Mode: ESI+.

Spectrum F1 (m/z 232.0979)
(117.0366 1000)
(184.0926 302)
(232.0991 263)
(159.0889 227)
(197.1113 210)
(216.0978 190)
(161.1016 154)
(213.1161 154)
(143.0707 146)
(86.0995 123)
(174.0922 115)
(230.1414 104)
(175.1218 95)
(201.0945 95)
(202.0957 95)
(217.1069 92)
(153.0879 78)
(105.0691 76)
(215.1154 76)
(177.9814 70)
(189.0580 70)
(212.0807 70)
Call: [M+H]+ of C10H17NO3S; best candidate, uncertain: 1-(4-methylsulfanylbutanoyl)pyrrolidine-2-carboxylic acid, CSCCCC(=O)N1CCCC1C(=O)O. Class: Carboxylic acids and derivatives. A better scan would help confirm this. Estimated probability 0.60. RT 2.7 min.
Possible structures for C10H17NO3S [M+H]+ (probability): 1-(4-methylsulfanylbutanoyl)pyrrolidine-2-carboxylic acid, CSCCCC(=O)N1CCCC1C(=O)O, p=60% | other, p=40%
Annotated peaks: 105.0691 C8H9+ | 117.0366 C5H9OS+ | 143.0707 C7H11O3+ | 189.0580 C8H13O3S+ | 232.0991 C10H18NO3S+ (precursor)

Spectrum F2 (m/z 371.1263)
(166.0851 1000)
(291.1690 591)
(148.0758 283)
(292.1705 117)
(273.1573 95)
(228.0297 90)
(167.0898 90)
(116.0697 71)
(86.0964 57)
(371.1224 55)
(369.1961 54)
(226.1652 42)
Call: Candidate ion formulas, none certain: C16H23N2O6S+ (score 0.13, explains 74%). Precursor loses SO3 to 291.1690. By mass alone: 116.0697 C5H10NO2+, 86.0964 C5H12N+. RT 2.9 min.

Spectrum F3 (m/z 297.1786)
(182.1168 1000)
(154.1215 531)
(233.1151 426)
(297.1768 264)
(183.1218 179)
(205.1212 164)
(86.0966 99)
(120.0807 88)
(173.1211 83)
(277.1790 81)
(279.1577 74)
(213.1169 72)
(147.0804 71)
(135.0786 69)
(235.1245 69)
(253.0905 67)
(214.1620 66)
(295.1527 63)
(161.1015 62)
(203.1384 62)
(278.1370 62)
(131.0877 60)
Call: Best ion formula, uncertain: C15H25N2O4+. A better scan would help confirm this. Estimated probability 0.78. RT 2.9 min.
Annotated peaks: 86.0966 C5H12N+ | 120.0807 C8H10N+ | 135.0786 C9H11O+ | 147.0804 C10H11O+ | 154.1215 C9H16NO+ | 182.1168 C10H16NO2+ | 203.1384 C9H19N2O3+ | 205.1212 C13H17O2+ | 233.1151 C14H17O3+ | 297.1768 C15H25N2O4+ (precursor)

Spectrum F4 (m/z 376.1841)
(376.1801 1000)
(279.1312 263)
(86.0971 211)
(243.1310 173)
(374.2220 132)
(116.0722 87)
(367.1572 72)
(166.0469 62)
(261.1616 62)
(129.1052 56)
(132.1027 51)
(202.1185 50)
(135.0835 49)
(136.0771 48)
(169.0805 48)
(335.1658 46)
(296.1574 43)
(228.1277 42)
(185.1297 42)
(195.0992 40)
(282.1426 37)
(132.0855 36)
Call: By mass alone: 132.1027 C6H14NO2+, 86.0971 C5H12N+. Possible markers: 86.0971 (leucine or isoleucine immonium). RT 2.7 min.

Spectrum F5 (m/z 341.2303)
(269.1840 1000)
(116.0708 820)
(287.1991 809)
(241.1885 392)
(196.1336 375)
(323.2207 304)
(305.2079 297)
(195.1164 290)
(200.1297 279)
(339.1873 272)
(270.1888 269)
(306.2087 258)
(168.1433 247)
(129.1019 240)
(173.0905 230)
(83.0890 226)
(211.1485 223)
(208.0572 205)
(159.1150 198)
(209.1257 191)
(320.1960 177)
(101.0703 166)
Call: Candidate ion formulas, none certain: C15H29N6O3+ (score 0.14, explains 74%). Precursor loses H2O to 323.2207, 2 H2O to 305.2079, 3 H2O to 287.1991. By mass alone: 116.0708 C5H10NO2+, 101.0703 C4H9N2O+. RT 2.9 min.

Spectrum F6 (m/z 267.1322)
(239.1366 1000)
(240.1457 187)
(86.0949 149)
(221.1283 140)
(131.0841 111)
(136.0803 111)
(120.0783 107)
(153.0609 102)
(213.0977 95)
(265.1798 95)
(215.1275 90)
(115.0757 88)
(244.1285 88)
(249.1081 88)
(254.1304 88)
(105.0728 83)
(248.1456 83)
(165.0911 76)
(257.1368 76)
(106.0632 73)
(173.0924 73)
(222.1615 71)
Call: Candidate ion formulas, none certain: C13H19N2O4+ (score 0.77, explains 55%). The first would be C13H18N2O4 as [M+H]+. Under C13H19N2O4+: main product ions: 239.1366 C12H19N2O3+, 221.1283 C12H17N2O2+, 173.0924 C7H13N2O3+, 165.0911 C10H13O2+, 131.0841 C10H11+, 115.0757 C6H11O2+, 106.0632 C7H8N+, 86.0949 C5H12N+. Precursor loses CO to 239.1366, CH2O2 to 221.1283. RT 2.9 min.

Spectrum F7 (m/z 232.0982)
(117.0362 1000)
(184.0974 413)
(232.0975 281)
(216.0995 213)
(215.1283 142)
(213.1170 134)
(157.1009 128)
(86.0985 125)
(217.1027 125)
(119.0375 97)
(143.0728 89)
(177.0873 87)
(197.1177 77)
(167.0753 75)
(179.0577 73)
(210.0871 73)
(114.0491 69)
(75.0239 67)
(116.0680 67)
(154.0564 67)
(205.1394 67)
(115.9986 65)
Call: [M+H]+ of C10H17NO3S; best candidate, uncertain: 1-(4-methylsulfanylbutanoyl)pyrrolidine-2-carboxylic acid, CSCCCC(=O)N1CCCC1C(=O)O. Class: Carboxylic acids and derivatives. A better scan would help confirm this. Estimated probability 0.61. RT 2.8 min.
Possible structures for C10H17NO3S [M+H]+ (probability): 1-(4-methylsulfanylbutanoyl)pyrrolidine-2-carboxylic acid, CSCCCC(=O)N1CCCC1C(=O)O, p=61% | other, p=39%
Annotated peaks: 117.0362 C5H9OS+ | 184.0974 C9H14NO3+ | 232.0975 C10H18NO3S+ (precursor)

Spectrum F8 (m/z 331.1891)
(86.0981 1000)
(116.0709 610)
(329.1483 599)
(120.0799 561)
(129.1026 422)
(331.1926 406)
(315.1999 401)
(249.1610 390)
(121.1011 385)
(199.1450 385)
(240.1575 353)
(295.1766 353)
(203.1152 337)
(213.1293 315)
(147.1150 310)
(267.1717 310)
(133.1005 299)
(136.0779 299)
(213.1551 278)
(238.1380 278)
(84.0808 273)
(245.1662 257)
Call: Precursor loses CH2O2 + H2O to 267.1717. By mass alone: 121.1011 C9H13+, 116.0709 C5H10NO2+, 84.0808 C5H10N+. Possible markers: 84.0808 (lysine or pipecolate immonium). RT 2.8 min.

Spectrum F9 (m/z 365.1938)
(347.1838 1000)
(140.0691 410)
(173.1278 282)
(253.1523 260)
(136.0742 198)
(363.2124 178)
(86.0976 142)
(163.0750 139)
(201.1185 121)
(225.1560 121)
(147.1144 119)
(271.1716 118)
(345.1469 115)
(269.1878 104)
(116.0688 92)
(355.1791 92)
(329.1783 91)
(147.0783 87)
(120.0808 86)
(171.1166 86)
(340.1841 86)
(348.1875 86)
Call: Best ion formula, uncertain: C21H25N4O2+. May be an in-source fragment. Estimated probability 0.58. RT 2.9 min.
Annotated peaks: 86.0976 C5H12N+ | 120.0808 C8H10N+ | 136.0742 C8H10NO+ | 140.0691 C7H10NO2+ | 163.0750 C10H11O2+ | 171.1166 C13H15+ | 173.1278 C8H17N2O2+ | 269.1878 C19H25O+ | 329.1783 C21H21N4+ | 347.1838 C21H23N4O+

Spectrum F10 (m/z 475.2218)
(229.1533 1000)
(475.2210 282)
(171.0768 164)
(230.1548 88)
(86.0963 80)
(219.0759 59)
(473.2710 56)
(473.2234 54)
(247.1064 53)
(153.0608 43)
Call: Ion C20H35N4O7S+, likely [M+H]+ of C20H34N4O7S; structure open. A better scan would help confirm this. Estimated probability 0.93. RT 2.7 min.
Possible structures for C20H34N4O7S [M+H]+ (probability): CCC(C)C(NC(=O)C1CCCN1C(=O)C(CCSC)NC(=O)C(N)CC(=O)O)C(=O)O (in silico), p=8% | CSCCC(NC(=O)C(N)CC(=O)O)C(=O)N1CCCC1C(=O)NC(CC(C)C)C(=O)O (in silico), p=3% | other, p=89%
Annotated peaks: 86.0963 C5H12N+ | 171.0768 C7H11N2O3+ | 219.0759 C11H11N2O3+ | 229.1533 C11H21N2O3+ | 247.1064 C13H15N2O3+ | 475.2210 C20H35N4O7S+ (precursor)

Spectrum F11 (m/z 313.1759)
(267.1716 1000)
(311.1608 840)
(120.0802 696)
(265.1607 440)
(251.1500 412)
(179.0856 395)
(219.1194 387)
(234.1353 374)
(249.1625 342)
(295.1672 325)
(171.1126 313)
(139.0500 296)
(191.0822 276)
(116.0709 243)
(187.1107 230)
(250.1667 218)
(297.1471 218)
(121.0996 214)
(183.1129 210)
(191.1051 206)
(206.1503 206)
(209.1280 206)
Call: Precursor loses H2O to 295.1672, CH2O2 to 267.1716, CH2O2 + H2O to 249.1625. By mass alone: 116.0709 C5H10NO2+. RT 2.7 min.

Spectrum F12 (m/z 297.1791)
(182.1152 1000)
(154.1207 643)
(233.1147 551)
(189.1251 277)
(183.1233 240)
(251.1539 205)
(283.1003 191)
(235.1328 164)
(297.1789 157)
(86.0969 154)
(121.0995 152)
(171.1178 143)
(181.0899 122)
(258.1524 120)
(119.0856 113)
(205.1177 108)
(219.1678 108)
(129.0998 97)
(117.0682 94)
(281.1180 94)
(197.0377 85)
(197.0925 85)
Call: Best ion formula, uncertain: C15H25N2O4+. A better scan would help confirm this. Estimated probability 0.78. RT 2.9 min.
Annotated peaks: 86.0969 C5H12N+ | 117.0682 C9H9+ | 119.0856 C9H11+ | 121.0995 C9H13+ | 154.1207 C9H16NO+ | 171.1178 C13H15+ | 182.1152 C10H16NO2+ | 189.1251 C13H17O+ | 197.0925 C9H13N2O3+ | 205.1177 C8H17N2O4+ | 233.1147 C14H17O3+ | 235.1328 C14H19O3+ | 297.1789 C15H25N2O4+ (precursor)

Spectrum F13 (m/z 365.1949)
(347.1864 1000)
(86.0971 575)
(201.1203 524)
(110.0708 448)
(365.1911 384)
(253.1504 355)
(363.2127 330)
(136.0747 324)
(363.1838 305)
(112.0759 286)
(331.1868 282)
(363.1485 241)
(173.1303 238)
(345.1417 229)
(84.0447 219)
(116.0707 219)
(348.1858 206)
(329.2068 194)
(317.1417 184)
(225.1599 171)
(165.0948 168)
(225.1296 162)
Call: Precursor loses H2O to 347.1864. By mass alone: 116.0707 C5H10NO2+, 86.0971 C5H12N+, 84.0447 C4H6NO+. Possible markers: 86.0971 (leucine or isoleucine immonium), 84.0447 (glutamate or glutamine fragment). RT 2.9 min.

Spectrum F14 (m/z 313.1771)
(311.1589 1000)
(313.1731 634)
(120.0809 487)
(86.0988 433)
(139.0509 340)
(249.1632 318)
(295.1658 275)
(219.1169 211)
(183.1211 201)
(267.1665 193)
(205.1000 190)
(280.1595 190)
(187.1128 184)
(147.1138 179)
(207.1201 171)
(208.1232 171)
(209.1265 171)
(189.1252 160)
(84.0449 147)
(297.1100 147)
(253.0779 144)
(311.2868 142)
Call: Precursor loses H2O to 295.1658, CH2O2 + H2O to 249.1632. By mass alone: 120.0809 C8H10N+, 84.0449 C4H6NO+. Possible markers: 120.0809 (phenylalanine immonium). RT 2.8 min.

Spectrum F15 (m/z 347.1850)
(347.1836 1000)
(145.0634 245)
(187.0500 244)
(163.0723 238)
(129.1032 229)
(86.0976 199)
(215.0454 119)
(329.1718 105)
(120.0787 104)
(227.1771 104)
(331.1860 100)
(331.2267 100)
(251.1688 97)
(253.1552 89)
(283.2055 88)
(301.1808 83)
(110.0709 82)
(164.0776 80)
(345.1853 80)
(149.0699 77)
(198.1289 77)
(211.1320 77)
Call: Precursor loses CH2O2 to 301.1808. By mass alone: 129.1032 C6H13N2O+, 86.0976 C5H12N+. Possible markers: 86.0976 (leucine or isoleucine immonium). RT 2.9 min.

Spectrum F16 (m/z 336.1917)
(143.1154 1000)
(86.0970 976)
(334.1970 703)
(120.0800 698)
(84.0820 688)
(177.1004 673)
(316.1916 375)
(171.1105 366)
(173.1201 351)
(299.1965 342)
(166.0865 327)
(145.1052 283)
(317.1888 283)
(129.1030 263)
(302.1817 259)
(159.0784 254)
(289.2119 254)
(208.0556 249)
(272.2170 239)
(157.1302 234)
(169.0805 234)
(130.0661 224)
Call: Ion formula C17H26N3O4+; adduct and structure open. A better scan would help confirm this. Estimated probability 0.98. RT 2.9 min.
Annotated peaks: 84.0820 C5H10N+ | 86.0970 C5H12N+ | 120.0800 C8H10N+ | 129.1030 C6H13N2O+ | 130.0661 C9H8N+ | 166.0865 C9H12NO2+ | 171.1105 C8H15N2O2+ | 177.1004 C10H13N2O+

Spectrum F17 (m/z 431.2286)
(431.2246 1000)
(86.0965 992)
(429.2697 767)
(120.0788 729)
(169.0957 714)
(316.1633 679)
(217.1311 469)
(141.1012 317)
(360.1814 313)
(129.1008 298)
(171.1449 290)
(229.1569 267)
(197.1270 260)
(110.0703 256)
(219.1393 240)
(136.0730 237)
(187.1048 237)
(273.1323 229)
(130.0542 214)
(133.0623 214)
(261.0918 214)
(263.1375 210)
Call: Best ion formula, uncertain: C22H31N4O5+. A better scan would help confirm this. Estimated probability 0.83. RT 2.7 min.
Annotated peaks: 86.0965 C5H12N+ | 110.0703 C5H8N3+ | 120.0788 C8H10N+ | 129.1008 C6H13N2O+ | 141.1012 C7H13N2O+ | 169.0957 C8H13N2O2+ | 197.1270 C10H17N2O2+ | 219.1393 C14H19O2+ | 229.1569 C16H21O+ | 263.1375 C14H19N2O3+ | 273.1323 C14H17N4O2+ | 316.1633 C17H22N3O3+ | 360.1814 C20H26NO5+ | 431.2246 C22H31N4O5+ (precursor)

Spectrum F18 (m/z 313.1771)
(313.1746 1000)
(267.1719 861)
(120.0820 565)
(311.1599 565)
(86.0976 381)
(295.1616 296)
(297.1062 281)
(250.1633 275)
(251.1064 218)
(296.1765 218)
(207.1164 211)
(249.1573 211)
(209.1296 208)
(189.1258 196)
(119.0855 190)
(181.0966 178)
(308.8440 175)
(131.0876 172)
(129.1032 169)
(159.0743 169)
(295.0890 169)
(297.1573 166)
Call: Candidate ion formulas, none certain: C15H25N2O5+ (score 0.15, explains 69%). Precursor loses CH2O2 to 267.1719. By mass alone: 129.1032 C6H13N2O+, 119.0855 C9H11+, 86.0976 C5H12N+. Possible markers: 86.0976 (leucine or isoleucine immonium). RT 2.7 min.

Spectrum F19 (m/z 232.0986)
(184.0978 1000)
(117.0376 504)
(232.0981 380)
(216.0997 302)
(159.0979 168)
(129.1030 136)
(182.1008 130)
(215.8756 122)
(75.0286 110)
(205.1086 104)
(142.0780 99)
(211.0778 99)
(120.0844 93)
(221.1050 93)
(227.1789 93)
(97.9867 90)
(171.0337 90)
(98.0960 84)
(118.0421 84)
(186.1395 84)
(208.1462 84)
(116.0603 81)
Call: [M+H]+ of C10H17NO3S; best candidate, uncertain: 1-(4-methylsulfanylbutanoyl)pyrrolidine-2-carboxylic acid, CSCCCC(=O)N1CCCC1C(=O)O. Class: Carboxylic acids and derivatives. A better scan would help confirm this. Estimated probability 0.60. RT 2.7 min.
Possible structures for C10H17NO3S [M+H]+ (probability): 1-(4-methylsulfanylbutanoyl)pyrrolidine-2-carboxylic acid, CSCCCC(=O)N1CCCC1C(=O)O, p=60% | other, p=40%
Annotated peaks: 97.9867 C3NO3+ | 98.0960 C6H12N+ | 117.0376 C5H9OS+ | 120.0844 C5H14NS+ | 184.0978 C9H14NO3+ | 232.0981 C10H18NO3S+ (precursor)

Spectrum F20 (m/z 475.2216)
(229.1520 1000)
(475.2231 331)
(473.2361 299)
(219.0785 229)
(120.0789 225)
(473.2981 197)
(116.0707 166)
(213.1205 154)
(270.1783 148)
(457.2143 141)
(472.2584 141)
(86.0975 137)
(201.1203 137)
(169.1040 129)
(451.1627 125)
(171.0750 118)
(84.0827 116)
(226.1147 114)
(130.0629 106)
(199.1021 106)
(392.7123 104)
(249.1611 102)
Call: Ion C20H35N4O7S+, likely [M+H]+ of C20H34N4O7S; structure open. A better scan would help confirm this. Estimated probability 0.92. RT 2.8 min.
Possible structures for C20H34N4O7S [M+H]+ (probability): CCC(C)C(NC(=O)C1CCCN1C(=O)C(CCSC)NC(=O)C(N)CC(=O)O)C(=O)O (in silico), p=8% | CSCCC(NC(=O)C(N)CC(=O)O)C(=O)N1CCCC1C(=O)NC(CC(C)C)C(=O)O (in silico), p=3% | other, p=89%
Annotated peaks: 86.0975 C5H12N+ | 116.0707 C5H10NO2+ | 120.0789 C8H10N+ | 169.1040 C10H17S+ | 171.0750 C7H11N2O3+ | 229.1520 C11H21N2O3+ | 270.1783 C13H24N3O3+ | 457.2143 C20H33N4O6S+ | 475.2231 C20H35N4O7S+ (precursor)

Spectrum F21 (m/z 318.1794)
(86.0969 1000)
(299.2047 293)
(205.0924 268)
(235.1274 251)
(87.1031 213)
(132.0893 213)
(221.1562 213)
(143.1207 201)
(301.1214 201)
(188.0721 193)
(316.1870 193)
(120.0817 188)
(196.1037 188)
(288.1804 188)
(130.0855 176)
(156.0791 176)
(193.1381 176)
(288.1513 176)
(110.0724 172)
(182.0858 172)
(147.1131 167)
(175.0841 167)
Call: Ion formula C17H24N3O3+; adduct and structure open. A better scan would help confirm this. RT 2.7 min.

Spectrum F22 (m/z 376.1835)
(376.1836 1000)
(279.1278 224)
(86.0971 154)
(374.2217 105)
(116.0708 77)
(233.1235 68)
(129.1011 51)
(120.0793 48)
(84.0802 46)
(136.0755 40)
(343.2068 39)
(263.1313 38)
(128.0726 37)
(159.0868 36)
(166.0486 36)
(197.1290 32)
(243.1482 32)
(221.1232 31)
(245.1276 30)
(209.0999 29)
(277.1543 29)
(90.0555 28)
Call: Ion C19H26N3O5+, likely [M+H]+ of C19H25N3O5; structure open. A better scan would help confirm this. Estimated probability 0.70. RT 2.7 min.
Annotated peaks: 84.0802 C5H10N+ | 86.0971 C5H12N+ | 90.0555 C3H8NO2+ | 116.0708 C5H10NO2+ | 120.0793 C8H10N+ | 129.1011 C6H13N2O+ | 136.0755 C8H10NO+ | 166.0486 C8H8NO3+ | 197.1290 C10H17N2O2+ | 243.1482 C15H19N2O+ | 245.1276 C14H17N2O2+ | 277.1543 C15H21N2O3+ | 376.1836 C19H26N3O5+ (precursor)

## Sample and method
Species: Mus musculus
Acquired on: maXis
Study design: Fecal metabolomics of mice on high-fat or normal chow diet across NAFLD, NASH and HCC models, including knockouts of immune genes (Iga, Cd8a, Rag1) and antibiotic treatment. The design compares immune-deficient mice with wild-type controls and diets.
Time: 5 months
Health: FVB, NASH driven HCC, no IgA
Strain: FVB
Material: feces
Treatment: high-fat diet
Genotype: Iga knockout
Method: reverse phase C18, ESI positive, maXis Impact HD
Antibiotics: none
Extract: ethanol-water (9:1)
Title: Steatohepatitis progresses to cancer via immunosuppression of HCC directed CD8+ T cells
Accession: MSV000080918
